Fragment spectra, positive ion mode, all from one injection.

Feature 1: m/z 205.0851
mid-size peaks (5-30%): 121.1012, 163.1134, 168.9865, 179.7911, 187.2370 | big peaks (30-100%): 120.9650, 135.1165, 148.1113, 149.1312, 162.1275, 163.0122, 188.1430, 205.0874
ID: Tentative composition C12H13O3+. A better scan would help confirm this. Retention 4690 s.

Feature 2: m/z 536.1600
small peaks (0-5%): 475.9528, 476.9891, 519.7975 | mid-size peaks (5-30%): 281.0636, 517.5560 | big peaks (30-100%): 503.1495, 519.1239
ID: Likely siloxane background ion. A better scan would help confirm this. Retention 4718 s.

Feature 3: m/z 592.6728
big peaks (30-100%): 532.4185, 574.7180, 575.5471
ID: Tentative composition C41H86N+. Retention 4686 s.

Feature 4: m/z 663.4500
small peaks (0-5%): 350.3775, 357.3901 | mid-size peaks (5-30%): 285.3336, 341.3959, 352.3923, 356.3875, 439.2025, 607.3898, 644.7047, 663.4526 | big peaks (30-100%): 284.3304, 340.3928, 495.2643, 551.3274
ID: [M+H]+ of C42H63O4P, probably Tris(2,4-di-tert-butylphenyl)phosphate, CC(C)(C)c1ccc(OP(=O)(Oc2ccc(C(C)(C)C)cc2C(C)(C)C)Oc2ccc(C(C)(C)C)cc2C(C)(C)C)c(C(C)(C)C)c1. A better scan would help confirm this. Retention 4676 s.
Peak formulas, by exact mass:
  663.4526 = C42H64O4P+ (precursor)
  607.3898 = C38H56O4P+ loss of C4H8
  551.3274 = C34H48O4P+
  495.2643 = C30H40O4P+
  439.2025 = C26H32O4P+
Candidates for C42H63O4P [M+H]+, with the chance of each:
  Tris(2,4-di-tert-butylphenyl)phosphate, CC(C)(C)c1ccc(OP(=O)(Oc2ccc(C(C)(C)C)cc2C(C)(C)C)Oc2ccc(C(C)(C)C)cc2C(C)(C)C)c(C(C)(C)C)c1 (0.71)
  tris(3,5-ditert-butylphenyl) phosphate, CC(C)(C)c1cc(OP(=O)(Oc2cc(C(C)(C)C)cc(C(C)(C)C)c2)Oc2cc(C(C)(C)C)cc(C(C)(C)C)c2)cc(C(C)(C)C)c1 (0.04)
  none of these (0.25)

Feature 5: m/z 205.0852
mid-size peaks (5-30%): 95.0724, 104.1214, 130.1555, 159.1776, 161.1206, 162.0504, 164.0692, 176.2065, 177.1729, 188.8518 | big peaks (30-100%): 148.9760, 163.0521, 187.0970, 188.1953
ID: Tentative composition C12H13O3+. A better scan would help confirm this. Some main peaks are unassigned, so the spectrum may be mixed. Retention 4624 s.

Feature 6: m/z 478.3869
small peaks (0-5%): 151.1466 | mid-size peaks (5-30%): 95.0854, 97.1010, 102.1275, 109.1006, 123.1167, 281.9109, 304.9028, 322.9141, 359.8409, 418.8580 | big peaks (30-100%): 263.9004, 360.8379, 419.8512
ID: Small ions: 123.1167 C9H15+, 109.1006 C8H13+, 102.1275 C6H16N+, 97.1010 C7H13+, 95.0854 C7H11+. No formula scored well. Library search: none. Retention 4628 s.

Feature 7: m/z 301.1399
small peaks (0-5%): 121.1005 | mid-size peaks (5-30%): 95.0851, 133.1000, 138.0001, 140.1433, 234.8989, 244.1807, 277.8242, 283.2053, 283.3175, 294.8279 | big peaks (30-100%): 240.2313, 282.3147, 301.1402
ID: Tentative composition C13H21N2O6+. This spectrum alone may not be enough to confirm it. Retention 4647 s.

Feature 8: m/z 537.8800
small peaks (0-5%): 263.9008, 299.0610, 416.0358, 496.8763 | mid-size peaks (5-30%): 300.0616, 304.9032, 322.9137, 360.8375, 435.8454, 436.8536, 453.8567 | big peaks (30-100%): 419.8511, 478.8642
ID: Likely inorganic or metal-containing ion. Retention 4666 s.

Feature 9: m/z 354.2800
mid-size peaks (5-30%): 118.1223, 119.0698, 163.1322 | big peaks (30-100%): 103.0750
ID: Small ions: 163.1322 C8H19O3+, 119.0698 C5H11O3+, 118.1223 C6H16NO+. No formula scored well. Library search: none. Retention 4671 s.

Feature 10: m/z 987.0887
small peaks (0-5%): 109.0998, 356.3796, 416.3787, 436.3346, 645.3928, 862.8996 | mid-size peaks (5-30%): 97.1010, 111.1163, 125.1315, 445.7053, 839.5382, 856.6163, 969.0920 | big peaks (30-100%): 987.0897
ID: Small ions: 125.1315 C9H17+, 111.1163 C8H15+, 97.1010 C7H13+. No formula scored well. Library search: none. Retention 4626 s.

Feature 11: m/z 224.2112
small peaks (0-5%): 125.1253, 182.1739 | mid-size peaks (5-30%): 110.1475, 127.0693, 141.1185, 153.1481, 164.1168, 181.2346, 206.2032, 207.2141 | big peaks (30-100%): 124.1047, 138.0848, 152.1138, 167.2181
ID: Composition C13H26N3+; not identified further. A better scan would help confirm this. Some main peaks are unassigned, so the spectrum may be mixed. Retention 4640 s.

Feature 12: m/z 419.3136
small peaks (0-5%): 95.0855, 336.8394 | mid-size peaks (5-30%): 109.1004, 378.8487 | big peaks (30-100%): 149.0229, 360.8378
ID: Ion C26H43O4+, likely [M+H]+ of C26H42O4; structure open. Some main peaks are unassigned, so the spectrum may be mixed. Retention 4707 s.

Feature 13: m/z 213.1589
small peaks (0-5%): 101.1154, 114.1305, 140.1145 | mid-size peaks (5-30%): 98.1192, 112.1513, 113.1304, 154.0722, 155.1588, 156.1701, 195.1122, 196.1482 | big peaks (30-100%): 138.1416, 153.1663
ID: Composition C11H21N2O2+; not identified further. A better scan would help confirm this. Some main peaks are unassigned, so the spectrum may be mixed. Retention 4633 s.

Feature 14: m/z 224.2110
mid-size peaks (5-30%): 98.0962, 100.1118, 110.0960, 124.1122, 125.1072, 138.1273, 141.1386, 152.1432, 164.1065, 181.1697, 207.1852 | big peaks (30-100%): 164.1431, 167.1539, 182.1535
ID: Ion C13H26N3+, likely [M+H]+ of C13H25N3; structure open. Retention 4698 s.
Peak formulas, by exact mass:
  207.1852 = C13H23N2+ loss of NH3
  181.1697 = C11H21N2+ loss of C2H5N
  167.1539 = C10H19N2+ loss of C3H7N
  164.1431 = C11H18N+ loss of C2H8N2
  152.1432 = C10H18N+ loss of C3H8N2
  141.1386 = C8H17N2+ loss of C5H9N
  138.1273 = C9H16N+ loss of C4H10N2
  125.1072 = C7H13N2+ loss of C6H13N
  124.1122 = C8H14N+
  110.0960 = C7H12N+
  100.1118 = C6H14N+
  98.0962 = C6H12N+
Candidates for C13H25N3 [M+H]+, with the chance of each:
  CC(C)C1N2CC3(C)CN1CC(C)(C2)C3N (0.11)
  none of these (0.89)

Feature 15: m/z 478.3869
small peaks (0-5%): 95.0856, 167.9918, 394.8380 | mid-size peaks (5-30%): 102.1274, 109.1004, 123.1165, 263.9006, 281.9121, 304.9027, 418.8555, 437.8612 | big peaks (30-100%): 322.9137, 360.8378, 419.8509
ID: Small ions: 123.1165 C9H15+, 109.1004 C8H13+, 102.1274 C6H16N+. No formula scored well. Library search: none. Retention 4697 s.

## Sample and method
Organism or sample type: Homo sapiens
Acquired on: LTQ Orbitrap Velos
Method: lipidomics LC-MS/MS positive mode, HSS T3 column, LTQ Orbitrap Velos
Material: primary human airway epithelial cells
Time: 36 h
Treatment: mock infection
Data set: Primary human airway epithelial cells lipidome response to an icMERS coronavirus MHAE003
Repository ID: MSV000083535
